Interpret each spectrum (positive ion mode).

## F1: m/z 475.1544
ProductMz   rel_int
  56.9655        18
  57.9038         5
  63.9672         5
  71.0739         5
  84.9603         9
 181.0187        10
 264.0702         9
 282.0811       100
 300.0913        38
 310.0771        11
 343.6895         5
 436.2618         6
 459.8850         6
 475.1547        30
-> Candidate ion formulas, none certain: C23H27N2O7S+ (60% of fragment height). It comes off at 203 s.

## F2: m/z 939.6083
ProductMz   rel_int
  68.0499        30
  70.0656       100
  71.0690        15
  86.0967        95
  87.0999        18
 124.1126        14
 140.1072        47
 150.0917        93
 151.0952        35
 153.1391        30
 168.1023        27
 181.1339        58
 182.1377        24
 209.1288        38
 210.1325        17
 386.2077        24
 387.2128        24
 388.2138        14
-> Fragments with one fitting formula: 153.1391 C9H17N2+, 124.1126 C8H14N+, 86.0967 C5H12N+, 70.0656 C4H8N+, 68.0499 C4H6N+. Commonly read as 86.0967 (leucine or isoleucine immonium), 70.0656 (proline immonium), though other structures fit. It comes off at 269 s.

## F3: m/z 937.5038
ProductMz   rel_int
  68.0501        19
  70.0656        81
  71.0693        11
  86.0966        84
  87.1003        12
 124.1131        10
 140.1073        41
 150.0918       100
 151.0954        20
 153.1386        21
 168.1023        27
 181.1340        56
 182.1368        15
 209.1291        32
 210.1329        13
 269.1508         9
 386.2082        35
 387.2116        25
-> Fragments with one fitting formula: 153.1386 C9H17N2+, 124.1131 C8H14N+, 86.0966 C5H12N+, 70.0656 C4H8N+, 68.0501 C4H6N+. Commonly read as 86.0966 (leucine or isoleucine immonium), 70.0656 (proline immonium), though other structures fit. It comes off at 275 s.

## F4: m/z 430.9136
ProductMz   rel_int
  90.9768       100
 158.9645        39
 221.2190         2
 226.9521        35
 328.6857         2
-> Reads as inorganic or metal-containing ion. It comes off at 667 s.

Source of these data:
Organism or sample type: Cyanobacteria
Instrument: Q Exactive
Preparation in this study: Crude extract and SPE fractions of cyanobacterium; C18 Kinetex 100 x 2.1 mm 1.6 um column; Q Exactive positive mode data-dependent MS2 with varying top-N; 5 uL injection.
Run details: method: Q Exactive positive, data-dependent top 4
Title: Cyanobacteria 2286 metabolomics on Q Exactive
